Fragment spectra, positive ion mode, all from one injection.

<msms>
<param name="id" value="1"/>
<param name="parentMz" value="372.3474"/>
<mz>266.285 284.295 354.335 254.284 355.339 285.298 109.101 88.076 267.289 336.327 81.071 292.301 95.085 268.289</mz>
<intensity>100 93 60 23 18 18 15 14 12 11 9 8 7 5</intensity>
<ion>"C18H36N+" "C18H38NO+" "" "C17H36N+" "" "" "C8H13+" "C4H10NO+" "" "" "C6H9+" "C20H38N+" "C7H11+" ""</ion>
</msms>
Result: Likely the lipid Cer 22:0;O2 (C22H45NO3, [M+H]+). (p = 0.81). Retention time: 377 s.

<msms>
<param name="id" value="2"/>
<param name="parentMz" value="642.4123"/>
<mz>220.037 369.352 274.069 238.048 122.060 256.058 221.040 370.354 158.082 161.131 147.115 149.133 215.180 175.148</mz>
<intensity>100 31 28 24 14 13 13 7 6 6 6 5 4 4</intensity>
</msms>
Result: Fragments with one fitting formula: 158.082 C7H12NO3+, 149.133 C11H17+, 122.060 C7H8NO+. Retention time: 363 s.

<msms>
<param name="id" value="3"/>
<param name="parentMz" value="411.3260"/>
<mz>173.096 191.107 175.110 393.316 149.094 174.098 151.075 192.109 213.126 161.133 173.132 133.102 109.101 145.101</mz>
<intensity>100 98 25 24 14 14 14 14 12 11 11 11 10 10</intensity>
<ion>"C12H13O+" "C12H15O2+" "" "C28H41O+" "" "" "C9H11O2+" "" "" "C12H17+" "" "C10H13+" "C8H13+" "C11H13+"</ion>
</msms>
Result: C28H43O2+; most likely C28H42O2 as [M+H]+. No structure assigned. Class: Steroids and steroid derivatives. (p = 0.78). Retention time: 425 s.
Candidates, with the chance of each: C=C(CCC(C)C1CCC2C3=C(CCC21C)C1(C)CCC(O)CC1=CC3=O)C(C)C as [M+H]+ (in silico) (0.13); Ergosterol peroxide, CC(C)C(C)C=CC(C)C1CCC2C1(C)CCC1C23C=CC2(CC(O)CCC12C)OO3 as [M+H-H2O]+ (0.07); other (0.80)

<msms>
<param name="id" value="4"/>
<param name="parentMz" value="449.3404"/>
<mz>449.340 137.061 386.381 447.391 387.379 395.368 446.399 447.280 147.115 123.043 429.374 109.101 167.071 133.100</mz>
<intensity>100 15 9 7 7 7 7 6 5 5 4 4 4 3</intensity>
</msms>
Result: Fragments with one fitting formula: 109.101 C8H13+. Retention time: 441 s.

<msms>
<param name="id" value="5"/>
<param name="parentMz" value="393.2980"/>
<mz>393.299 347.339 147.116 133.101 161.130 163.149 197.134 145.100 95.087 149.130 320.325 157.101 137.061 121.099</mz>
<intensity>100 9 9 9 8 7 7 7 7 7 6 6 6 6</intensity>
<ion>"precursor" "" "" "C10H13+" "" "C12H19+" "" "" "" "" "" "C12H13+" "" ""</ion>
</msms>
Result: Tentative composition C22H42NaO4+. Another ion of the same compound would help confirm this. (p = 0.73). Retention time: 436 s.

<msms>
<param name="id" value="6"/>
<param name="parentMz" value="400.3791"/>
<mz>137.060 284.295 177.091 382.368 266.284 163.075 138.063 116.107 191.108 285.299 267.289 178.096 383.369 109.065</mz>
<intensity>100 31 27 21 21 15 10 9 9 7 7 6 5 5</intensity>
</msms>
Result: Composition C24H50NO3+; not identified further. Retention time: 414 s.

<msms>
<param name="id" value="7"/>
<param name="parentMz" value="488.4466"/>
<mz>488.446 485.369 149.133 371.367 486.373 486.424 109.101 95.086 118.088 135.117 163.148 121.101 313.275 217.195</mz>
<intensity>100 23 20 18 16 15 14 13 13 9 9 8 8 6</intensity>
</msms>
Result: Tentative composition C32H58NO2+. The call may need more than this one scan. Retention time: 444 s.

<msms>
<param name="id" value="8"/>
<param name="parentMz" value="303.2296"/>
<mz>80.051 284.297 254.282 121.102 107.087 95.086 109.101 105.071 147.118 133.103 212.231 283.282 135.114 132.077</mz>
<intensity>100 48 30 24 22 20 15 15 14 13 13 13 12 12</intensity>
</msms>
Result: Composition C18H32NaO2+; not identified further. Another ion of the same compound would help confirm this. Much of the strong signal is not assigned to this ion. Retention time: 396 s.

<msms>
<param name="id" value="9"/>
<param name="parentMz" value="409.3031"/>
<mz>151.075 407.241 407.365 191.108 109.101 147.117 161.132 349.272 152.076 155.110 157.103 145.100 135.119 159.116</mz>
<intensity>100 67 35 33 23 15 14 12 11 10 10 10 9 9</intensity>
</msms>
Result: Fragments with one fitting formula: 161.132 C12H17+, 147.117 C11H15+, 109.101 C8H13+. Retention time: 386 s.

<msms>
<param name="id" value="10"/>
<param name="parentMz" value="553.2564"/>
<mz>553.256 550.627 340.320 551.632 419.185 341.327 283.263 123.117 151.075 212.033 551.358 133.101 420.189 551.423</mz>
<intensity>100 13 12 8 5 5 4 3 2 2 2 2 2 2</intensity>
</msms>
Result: Fragments with one fitting formula: 133.101 C10H13+, 123.117 C9H15+. Retention time: 404 s.

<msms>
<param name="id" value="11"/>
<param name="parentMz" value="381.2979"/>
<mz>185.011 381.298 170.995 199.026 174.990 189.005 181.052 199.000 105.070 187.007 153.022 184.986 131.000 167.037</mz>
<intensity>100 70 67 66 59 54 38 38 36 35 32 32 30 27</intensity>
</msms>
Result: Fragments with one fitting formula: 105.070 C8H9+. Retention time: 433 s.

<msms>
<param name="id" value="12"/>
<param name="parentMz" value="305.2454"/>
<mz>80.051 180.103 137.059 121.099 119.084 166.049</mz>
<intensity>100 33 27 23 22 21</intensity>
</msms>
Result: Composition C18H34NaO2+; not identified further. Another ion of the same compound would help confirm this. Retention time: 428 s.

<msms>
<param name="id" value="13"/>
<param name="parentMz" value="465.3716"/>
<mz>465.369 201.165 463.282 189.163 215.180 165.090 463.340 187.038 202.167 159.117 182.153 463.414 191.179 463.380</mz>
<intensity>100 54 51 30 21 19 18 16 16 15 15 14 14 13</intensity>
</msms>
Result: Fragments with one fitting formula: 159.117 C12H15+. Retention time: 446 s.

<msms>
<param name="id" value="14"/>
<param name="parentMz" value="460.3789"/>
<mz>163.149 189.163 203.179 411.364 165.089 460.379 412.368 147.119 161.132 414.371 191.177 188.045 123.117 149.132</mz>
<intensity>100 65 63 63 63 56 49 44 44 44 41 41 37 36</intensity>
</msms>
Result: Tentative composition C29H50NO3+. Retention time: 380 s.

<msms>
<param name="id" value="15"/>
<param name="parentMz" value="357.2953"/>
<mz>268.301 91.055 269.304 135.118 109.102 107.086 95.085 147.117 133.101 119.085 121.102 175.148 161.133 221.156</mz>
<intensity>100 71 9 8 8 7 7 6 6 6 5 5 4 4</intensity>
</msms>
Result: Fragments with one fitting formula: 147.117 C11H15+, 121.102 C9H13+, 119.085 C9H11+, 107.086 C8H11+, 95.085 C7H11+, 91.055 C7H7+. Retention time: 399 s.

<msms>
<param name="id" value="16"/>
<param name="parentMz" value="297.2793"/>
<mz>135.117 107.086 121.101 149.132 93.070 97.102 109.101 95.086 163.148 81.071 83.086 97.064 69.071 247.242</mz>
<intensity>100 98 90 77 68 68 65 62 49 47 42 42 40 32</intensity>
<ion>"C10H15+" "C8H11+" "C9H13+" "C11H17+" "C7H9+" "C7H13+" "C8H13+" "C7H11+" "C12H19+" "C6H9+" "C6H11+" "C6H9O+" "" "C18H31+"</ion>
</msms>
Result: C19H37O2+; most likely C19H36O2 as [M+H]+. No structure assigned. Class: Fatty Acyls. (p = 0.83). Retention time: 400 s.

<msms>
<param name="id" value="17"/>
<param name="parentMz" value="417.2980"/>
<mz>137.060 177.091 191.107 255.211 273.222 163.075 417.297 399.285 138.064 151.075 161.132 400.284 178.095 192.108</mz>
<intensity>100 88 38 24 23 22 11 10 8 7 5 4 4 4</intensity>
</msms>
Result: Formula candidates: C24H42NaO4+ (63% of fragment height). Fragments with one fitting formula: 137.060 C8H9O2+. Retention time: 423 s.

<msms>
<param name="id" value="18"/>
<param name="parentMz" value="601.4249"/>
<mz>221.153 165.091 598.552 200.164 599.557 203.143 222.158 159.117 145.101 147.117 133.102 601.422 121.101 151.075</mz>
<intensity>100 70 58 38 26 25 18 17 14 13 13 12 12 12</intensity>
<ion>"C14H21O2+" "C10H13O2+" "" "" "" "C14H19O+" "" "C12H15+" "C11H13+" "C11H15+" "C10H13+" "" "C9H13+" "C9H11O2+"</ion>
</msms>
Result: Tentative composition C40H57O4+. A better scan would help confirm this. (p = 0.76). Retention time: 442 s.

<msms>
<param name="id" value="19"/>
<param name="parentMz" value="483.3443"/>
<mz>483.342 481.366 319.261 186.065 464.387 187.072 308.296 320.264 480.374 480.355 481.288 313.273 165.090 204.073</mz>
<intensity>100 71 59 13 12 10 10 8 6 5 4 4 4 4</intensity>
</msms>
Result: Tentative composition C29H48NaO4+. Another ion of the same compound would help confirm this. Retention time: 433 s.

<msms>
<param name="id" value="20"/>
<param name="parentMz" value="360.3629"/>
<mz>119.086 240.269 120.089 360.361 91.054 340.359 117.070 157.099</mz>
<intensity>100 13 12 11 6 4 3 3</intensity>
<ion>"C9H11+" "C16H34N+" "" "precursor" "C7H7+" "" "" ""</ion>
</msms>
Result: [M]+ of C25H46N; a weak lead is (4-ethylphenyl)methyl-dimethyl-tetradecylazanium, CCCCCCCCCCCCCC[N+](C)(C)Cc1ccc(CC)cc1 or something close to it. Class: Benzene and substituted derivatives. (p = 0.61). Retention time: 384 s.
Candidates for C25H46N [M]+, with the chance of each: (4-ethylphenyl)methyl-dimethyl-tetradecylazanium, CCCCCCCCCCCCCC[N+](C)(C)Cc1ccc(CC)cc1 (0.61); other (0.39)

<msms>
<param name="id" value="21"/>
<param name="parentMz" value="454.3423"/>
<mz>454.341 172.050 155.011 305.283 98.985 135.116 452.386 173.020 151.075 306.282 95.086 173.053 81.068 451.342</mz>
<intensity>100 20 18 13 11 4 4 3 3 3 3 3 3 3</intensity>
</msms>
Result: Fragments with one fitting formula: 95.086 C7H11+. Retention time: 436 s.

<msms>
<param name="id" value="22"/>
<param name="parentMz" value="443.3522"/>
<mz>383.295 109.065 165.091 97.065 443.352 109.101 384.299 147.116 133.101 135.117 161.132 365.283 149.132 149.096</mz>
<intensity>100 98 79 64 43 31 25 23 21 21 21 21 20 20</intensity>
<ion>"C26H39O2+" "C7H9O+" "C10H13O2+" "C6H9O+" "precursor" "C8H13+" "" "C11H15+" "C10H13+" "C10H15+" "C12H17+" "C26H37O+" "C11H17+" "C10H13O+"</ion>
</msms>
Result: C29H47O3+; most likely C29H46O3 as [M+H]+. No structure assigned. Class: Steroids and steroid derivatives. (p = 0.85). Retention time: 433 s.
Candidates for C29H46O3 [M+H]+, with the chance of each: C=CC(CCC(C)C1CCC2C3CCC4=CC(=O)CCC4(C)C3CCC12C)(OO)C(C)C (0.25); CC12CCC(=O)C=C1CCC1C2CCC2(C)C(CCCCCCCCCC(=O)O)CCC12 (0.04); Testosterone decanoate, CCCCCCCCCC(=O)OC1CCC2C3CCC4=CC(=O)CCC4(C)C3CCC12C (0.04); CCC(CCC(C)C1CCC2C3CCC4=CC(=O)CCC4(C)C3CCC12C)C(C)C(=O)O (0.03); other (0.64)

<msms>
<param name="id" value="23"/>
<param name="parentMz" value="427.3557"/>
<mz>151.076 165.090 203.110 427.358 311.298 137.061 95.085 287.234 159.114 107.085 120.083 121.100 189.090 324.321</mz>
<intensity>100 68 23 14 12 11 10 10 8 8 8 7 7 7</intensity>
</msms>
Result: Fragments with one fitting formula: 151.076 C9H11O2+, 95.085 C7H11+. Retention time: 373 s.

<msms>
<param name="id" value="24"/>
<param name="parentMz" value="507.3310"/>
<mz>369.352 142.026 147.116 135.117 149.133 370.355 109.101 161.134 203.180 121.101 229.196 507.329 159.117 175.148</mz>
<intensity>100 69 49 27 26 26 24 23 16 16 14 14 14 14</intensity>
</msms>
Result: Fragments with one fitting formula: 159.117 C12H15+, 135.117 C10H15+, 121.101 C9H13+, 109.101 C8H13+. Retention time: 385 s.

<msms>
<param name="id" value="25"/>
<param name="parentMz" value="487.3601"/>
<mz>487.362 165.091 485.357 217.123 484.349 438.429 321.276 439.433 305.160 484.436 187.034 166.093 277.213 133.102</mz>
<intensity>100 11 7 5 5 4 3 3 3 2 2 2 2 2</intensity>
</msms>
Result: Fragments with one fitting formula: 165.091 C10H13O2+. Retention time: 365 s.

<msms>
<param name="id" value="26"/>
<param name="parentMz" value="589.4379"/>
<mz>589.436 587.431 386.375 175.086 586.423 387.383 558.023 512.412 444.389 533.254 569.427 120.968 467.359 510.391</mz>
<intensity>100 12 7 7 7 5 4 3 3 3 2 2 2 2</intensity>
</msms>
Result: Not annotated. Retention time: 414 s.

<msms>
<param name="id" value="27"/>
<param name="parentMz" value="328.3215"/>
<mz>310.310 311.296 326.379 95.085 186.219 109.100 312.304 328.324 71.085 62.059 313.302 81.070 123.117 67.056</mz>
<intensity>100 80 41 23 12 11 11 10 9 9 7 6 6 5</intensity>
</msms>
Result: Composition C20H42NO2+; not identified further. A better scan would help confirm this. Retention time: 405 s.

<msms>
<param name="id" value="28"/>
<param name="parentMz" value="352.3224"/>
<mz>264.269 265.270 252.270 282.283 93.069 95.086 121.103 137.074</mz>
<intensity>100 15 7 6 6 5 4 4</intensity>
<ion>"C18H34N+" "" "" "" "C7H9+" "C7H11+" "" ""</ion>
</msms>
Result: Likely the lipid Cer 22:1;O2 (C22H43NO3, [M+H-H2O]+). (p = 0.78). Retention time: 364 s.

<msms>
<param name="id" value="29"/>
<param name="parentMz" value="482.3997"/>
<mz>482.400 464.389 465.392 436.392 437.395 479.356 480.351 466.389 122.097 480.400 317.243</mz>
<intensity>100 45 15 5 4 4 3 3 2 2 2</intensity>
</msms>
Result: Mass differences fit H2O to 464.389. Fragments with one fitting formula: 122.097 C8H12N+. Retention time: 416 s.
